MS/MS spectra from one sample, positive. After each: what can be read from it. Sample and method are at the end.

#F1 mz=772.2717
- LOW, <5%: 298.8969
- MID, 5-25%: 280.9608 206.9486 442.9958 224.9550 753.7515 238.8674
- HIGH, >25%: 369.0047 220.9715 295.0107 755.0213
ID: Likely siloxane background ion. A better scan would help confirm this. Confidence 0.93. Observed at 23.8 min.

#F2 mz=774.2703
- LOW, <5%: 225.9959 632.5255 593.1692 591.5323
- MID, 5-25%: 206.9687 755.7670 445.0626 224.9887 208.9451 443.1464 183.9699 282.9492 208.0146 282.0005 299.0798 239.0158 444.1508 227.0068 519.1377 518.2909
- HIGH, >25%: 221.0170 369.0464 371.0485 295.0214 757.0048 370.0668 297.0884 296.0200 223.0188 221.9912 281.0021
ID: Likely siloxane background ion. A better scan would help confirm this. Confidence 0.93. Observed at 23.8 min.

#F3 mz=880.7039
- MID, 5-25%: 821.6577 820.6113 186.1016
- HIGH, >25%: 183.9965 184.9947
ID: Ion formula probably C52H97NO7P+. The selected precursor is its M+2 isotope peak. Observed at 23.9 min.

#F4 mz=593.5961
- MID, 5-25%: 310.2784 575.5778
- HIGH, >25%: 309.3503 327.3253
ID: Ion formula probably C38H77N2O2+. Confidence 0.63. Observed at 23.9 min.
Annotated peaks: 309.3503: C22H45+; 327.3253: C21H43O2+
Chance of each structure for C38H76N2O2 [M+H]+: 12% CCCCCCCCCCCCCCCCCC(=O)NCCNC(=O)CCCCCCCCCCCCCCCCC; 88% other

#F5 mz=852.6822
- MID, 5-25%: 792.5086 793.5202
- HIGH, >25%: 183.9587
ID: Ion formula probably C50H95NO7P+. A better scan would help confirm this. Much of the strong signal is not assigned to this ion. Observed at 23.9 min.

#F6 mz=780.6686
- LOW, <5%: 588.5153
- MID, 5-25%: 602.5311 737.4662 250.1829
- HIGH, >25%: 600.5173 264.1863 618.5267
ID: C47H90NO7+; most likely C47H91NO8 as [M+H-H2O]+. No structure assigned. Class: Sphingolipids. A better scan would help confirm this. Confidence 0.92. Observed at 24.0 min.
Annotated peaks: 264.1863: C20H24+•; 600.5173: C35H70NO6+

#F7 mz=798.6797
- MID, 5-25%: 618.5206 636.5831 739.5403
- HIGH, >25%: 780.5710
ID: Composition C47H92NO8+; not identified further. A better scan would help confirm this. Much of the strong signal is not assigned to this ion. Observed at 24.0 min.

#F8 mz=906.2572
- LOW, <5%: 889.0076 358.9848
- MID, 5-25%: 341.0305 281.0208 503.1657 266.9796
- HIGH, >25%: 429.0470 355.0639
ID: Likely siloxane background ion. A better scan would help confirm this. Confidence 0.93. Observed at 24.0 min.

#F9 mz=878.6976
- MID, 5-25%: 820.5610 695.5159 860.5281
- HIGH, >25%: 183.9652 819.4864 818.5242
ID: Ion formula probably C52H97NO7P+. A better scan would help confirm this. Observed at 24.0 min.

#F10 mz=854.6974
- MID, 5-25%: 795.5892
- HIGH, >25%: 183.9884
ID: Ion formula probably C50H97NO7P+. A better scan would help confirm this. Observed at 24.1 min.

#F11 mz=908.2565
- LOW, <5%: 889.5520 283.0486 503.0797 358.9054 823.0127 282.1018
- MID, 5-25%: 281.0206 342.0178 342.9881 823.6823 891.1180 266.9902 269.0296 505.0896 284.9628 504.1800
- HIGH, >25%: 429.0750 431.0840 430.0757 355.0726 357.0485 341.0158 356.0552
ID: Likely siloxane background ion. A better scan would help confirm this. Confidence 0.93. Observed at 24.1 min.

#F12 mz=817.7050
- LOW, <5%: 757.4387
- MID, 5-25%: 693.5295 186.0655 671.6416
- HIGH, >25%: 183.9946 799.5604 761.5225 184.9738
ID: Ion formula probably C47H96N2O6P+. The selected precursor is its M+2 isotope peak. Observed at 24.1 min.

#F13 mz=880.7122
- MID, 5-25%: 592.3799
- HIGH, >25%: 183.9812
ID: Ion formula probably C52H99NO7P+. A better scan would help confirm this. Observed at 24.3 min.

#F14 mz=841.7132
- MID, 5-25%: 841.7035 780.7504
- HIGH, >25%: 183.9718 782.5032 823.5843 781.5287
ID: Ion formula probably C49H98N2O6P+. A better scan would help confirm this. Much of the strong signal is not assigned to this ion. Observed at 24.3 min.

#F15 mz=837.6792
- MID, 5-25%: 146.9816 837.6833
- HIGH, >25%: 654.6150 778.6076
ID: Probably SM 42:1;O2, C47H95N2O6P, as [M+Na]+. Confidence 0.83. Observed at 24.4 min.
Annotated peaks: 146.9816: C2H5NaO4P+; 778.6076: C44H86NNaO6P+ (loss of C3H9N); 837.6833: C47H95N2NaO6P+ precursor

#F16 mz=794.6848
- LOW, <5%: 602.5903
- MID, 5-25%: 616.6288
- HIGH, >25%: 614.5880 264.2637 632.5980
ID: Probably HexCer 42:1;O2, C48H93NO8, as [M+H-H2O]+. Confidence 0.73. Observed at 24.4 min.
Annotated peaks: 614.5880: C41H76NO2+; 632.5980: C41H78NO3+

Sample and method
Source: Homo sapiens
Instrument: LTQ Velos ETD
Study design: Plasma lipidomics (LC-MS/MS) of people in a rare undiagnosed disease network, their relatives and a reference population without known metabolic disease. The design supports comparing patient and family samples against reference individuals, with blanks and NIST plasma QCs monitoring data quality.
Sample metadata: material: blood plasma; clinical group: undiagnosed disease network participant (proband or relative); method: LC-MS/MS lipidomics positive mode
Dataset: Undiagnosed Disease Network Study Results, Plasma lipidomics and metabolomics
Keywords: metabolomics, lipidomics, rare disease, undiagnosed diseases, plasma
